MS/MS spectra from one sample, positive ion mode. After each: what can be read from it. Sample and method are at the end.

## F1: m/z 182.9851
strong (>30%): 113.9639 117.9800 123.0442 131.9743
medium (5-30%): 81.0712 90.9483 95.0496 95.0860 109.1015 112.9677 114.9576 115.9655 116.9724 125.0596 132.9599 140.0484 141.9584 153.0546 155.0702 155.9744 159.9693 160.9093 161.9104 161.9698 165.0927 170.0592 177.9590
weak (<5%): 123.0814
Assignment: Reads as iron adduct ion (FeC5H7N2O2+). Eluted at 0.1 min.

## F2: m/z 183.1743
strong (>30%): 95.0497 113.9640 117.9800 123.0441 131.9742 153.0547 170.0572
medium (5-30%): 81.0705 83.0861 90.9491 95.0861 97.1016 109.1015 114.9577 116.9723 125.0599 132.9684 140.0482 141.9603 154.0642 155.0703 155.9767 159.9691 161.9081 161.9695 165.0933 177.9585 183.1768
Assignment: Ion formula C12H23O+; adduct and structure open. This scan alone may not settle the call. Much of the strong signal is not assigned to this ion. Eluted at 0.1 min.

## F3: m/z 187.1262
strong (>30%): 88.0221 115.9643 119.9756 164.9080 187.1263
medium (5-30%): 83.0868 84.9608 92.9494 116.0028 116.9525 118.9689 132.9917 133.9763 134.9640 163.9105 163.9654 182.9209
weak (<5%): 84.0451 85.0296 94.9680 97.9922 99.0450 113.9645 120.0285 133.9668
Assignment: Tentative composition C9H19N2S+. Eluted at 0.1 min.

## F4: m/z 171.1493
strong (>30%): 89.0714 [C3H9N2O+ (C6H10 lost)] 171.1491 [C9H19N2O+ (precursor)]
medium (5-30%): 83.0861 [C6H11+ (C3H8N2O lost)] 111.0444 116.0708 139.0390 155.0817
weak (<5%): 83.0503 83.0617 90.0563 90.0755 95.0867 97.0660 97.1023 98.0609 99.0451 100.1133 107.0865 109.0772 111.0815 111.0924 112.0769 125.0608 125.0970 126.1037 128.0717 153.0917 155.0725
Assignment: Likely formula C9H18N2O ([M+H]+, ion C9H19N2O+). Eluted at 0.1 min.
Candidates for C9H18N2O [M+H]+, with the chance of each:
- 0.24 3-Cyclohexyl-1,1-dimethylurea, CN(C)C(=O)NC1CCCCC1
- 0.05 1-Cyclohexyl-3-ethylurea, CCNC(=O)NC1CCCCC1
- 0.71 other

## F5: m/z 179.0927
strong (>30%): 137.0821 [C6H9N4+ (C2H2O lost)]
medium (5-30%): 95.0608 [C5H7N2+ (C3H4N2O lost)] 100.0398 116.0348 138.0861 147.0441 179.0928 [C8H11N4O+ (precursor)]
weak (<5%): 81.0710 93.0708 95.0870 110.0722 111.9696 118.0513 119.0505 120.0565 121.0661 129.9801 135.0822 155.9759 161.0604 161.0844 162.0417 163.0766 174.9872
Assignment: Tentative composition C8H11N4O+. Eluted at 0.1 min.

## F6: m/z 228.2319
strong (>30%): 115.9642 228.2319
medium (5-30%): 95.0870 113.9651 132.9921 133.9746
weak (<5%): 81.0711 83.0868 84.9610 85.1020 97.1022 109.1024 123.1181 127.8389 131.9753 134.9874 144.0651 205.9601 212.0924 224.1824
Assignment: Tentative composition C14H30NO+. This spectrum alone may not be enough to confirm it. Eluted at 0.1 min.

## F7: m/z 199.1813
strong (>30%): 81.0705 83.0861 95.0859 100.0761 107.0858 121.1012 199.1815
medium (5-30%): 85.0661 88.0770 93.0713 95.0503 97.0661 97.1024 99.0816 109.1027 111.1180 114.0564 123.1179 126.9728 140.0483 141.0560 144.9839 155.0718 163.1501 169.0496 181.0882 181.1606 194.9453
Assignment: Tentative composition C11H23N2O+. This spectrum alone may not be enough to confirm it. Eluted at 0.2 min.

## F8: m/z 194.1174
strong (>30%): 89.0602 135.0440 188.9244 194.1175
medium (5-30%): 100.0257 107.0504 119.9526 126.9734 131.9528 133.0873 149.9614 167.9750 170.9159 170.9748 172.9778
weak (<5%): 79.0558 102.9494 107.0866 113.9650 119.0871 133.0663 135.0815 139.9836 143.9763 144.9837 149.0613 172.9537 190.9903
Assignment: Ion formula C11H16NO2+; adduct and structure open. Eluted at 0.2 min.

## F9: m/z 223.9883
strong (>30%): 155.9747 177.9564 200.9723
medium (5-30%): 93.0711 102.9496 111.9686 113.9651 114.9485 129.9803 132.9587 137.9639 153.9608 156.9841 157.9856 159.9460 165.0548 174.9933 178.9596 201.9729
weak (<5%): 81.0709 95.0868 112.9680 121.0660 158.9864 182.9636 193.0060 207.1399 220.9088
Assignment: Reads as inorganic or metal-containing ion. Eluted at 0.2 min.

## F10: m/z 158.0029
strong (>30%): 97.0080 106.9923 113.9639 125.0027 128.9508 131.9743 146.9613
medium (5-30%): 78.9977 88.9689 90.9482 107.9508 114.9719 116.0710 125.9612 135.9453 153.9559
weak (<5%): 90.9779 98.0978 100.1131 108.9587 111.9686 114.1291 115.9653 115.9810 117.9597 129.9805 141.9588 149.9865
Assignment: Reads as inorganic or metal-containing ion. This scan alone may not settle the call. Eluted at 0.2 min.

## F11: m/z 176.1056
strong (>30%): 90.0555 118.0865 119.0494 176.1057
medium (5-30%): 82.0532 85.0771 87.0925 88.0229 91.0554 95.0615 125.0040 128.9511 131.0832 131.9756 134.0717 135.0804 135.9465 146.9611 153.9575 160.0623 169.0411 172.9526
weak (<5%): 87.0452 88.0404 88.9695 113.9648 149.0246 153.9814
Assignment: Precursor loses CH3NO to 131.0832. By mass alone: 135.0804 C9H11O+, 134.0717 C7H8N3+. Eluted at 0.2 min.

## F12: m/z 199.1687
strong (>30%): 81.0704 [C6H9+] 83.0861 [C6H11+] 85.0654 [C5H9O+] 93.0703 [C7H9+] 95.0861 [C7H11+] 97.0652 [C6H9O+] 97.1016 [C7H13+] 100.0761 107.0869 109.1013 [C8H13+ (C4H10O2 lost)] 111.1173 [C8H15+ (C4H8O2 lost)] 121.1014 [C9H13+ (C3H10O2 lost)] 163.1482 [C12H19+ (2 H2O lost)] 169.0497
medium (5-30%): 75.1007 79.0552 [C6H7+] 83.0502 [C5H7O+] 88.0771 95.0504 99.0817 102.0924 111.0816 114.0563 137.1337 140.0486 141.0553 181.0880 181.1612
Assignment: Ion formula C12H23O2+; adduct and structure open. Eluted at 0.2 min.

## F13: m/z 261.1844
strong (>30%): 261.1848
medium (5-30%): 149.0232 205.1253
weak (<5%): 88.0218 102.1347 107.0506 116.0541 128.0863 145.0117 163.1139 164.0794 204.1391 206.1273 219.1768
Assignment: Tentative composition C17H25O2+. This spectrum alone may not be enough to confirm it. Eluted at 0.3 min.

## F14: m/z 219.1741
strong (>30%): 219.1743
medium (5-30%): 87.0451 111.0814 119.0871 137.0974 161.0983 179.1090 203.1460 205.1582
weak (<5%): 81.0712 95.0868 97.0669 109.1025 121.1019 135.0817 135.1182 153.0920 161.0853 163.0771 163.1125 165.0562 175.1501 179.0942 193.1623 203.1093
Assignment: Tentative composition C15H23O+. Eluted at 0.3 min.

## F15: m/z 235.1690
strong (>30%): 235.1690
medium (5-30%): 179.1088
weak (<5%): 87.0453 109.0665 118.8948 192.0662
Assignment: Likely formula C15H22O2 ([M+H]+, ion C15H23O2+). Eluted at 0.3 min.

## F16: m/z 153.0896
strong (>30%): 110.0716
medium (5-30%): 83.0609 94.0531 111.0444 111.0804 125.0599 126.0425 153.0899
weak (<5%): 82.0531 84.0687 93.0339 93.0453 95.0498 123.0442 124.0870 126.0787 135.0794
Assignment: Likely formula C9H12O2 ([M+H]+, ion C9H13O2+). Eluted at 0.3 min.

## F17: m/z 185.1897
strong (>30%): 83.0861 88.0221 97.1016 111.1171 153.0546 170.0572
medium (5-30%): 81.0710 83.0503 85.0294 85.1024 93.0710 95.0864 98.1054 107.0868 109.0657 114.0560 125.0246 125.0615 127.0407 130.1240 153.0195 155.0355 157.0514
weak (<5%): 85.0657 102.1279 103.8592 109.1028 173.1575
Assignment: Likely formula C12H24O ([M+H]+, ion C12H25O+). Eluted at 0.4 min.

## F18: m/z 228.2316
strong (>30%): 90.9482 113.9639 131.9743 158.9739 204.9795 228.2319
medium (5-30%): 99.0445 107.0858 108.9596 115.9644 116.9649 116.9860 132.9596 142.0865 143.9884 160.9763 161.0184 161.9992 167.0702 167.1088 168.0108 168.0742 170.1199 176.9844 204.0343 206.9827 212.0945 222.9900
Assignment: Reads as inorganic or metal-containing ion. This scan alone may not settle the call. Eluted at 0.5 min.

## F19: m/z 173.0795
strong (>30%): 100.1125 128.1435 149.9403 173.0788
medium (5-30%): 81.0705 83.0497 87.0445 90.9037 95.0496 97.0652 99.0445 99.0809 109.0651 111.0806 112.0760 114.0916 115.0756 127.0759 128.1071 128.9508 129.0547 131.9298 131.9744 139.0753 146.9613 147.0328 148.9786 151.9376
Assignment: By mass alone: 129.0547 C6H9O3+, 127.0759 C7H11O2+, 115.0756 C6H11O2+, 112.0760 C6H10NO+, 111.0806 C7H11O+, 109.0651 C7H9O+, 99.0809 C6H11O+, 99.0445 C5H7O2+, 97.0652 C6H9O+, 95.0496 C6H7O+, 87.0445 C4H7O2+, 83.0497 C5H7O+, 81.0705 C6H9+. Eluted at 0.5 min.

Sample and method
Species: Homo sapiens
Acquired on: Q Exactive
Preparation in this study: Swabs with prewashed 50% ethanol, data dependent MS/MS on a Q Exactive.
Material: skin or object surface swab
Extract: 50% ethanol swab
Data set: MS Group 4 Person 4.1 through 4.4
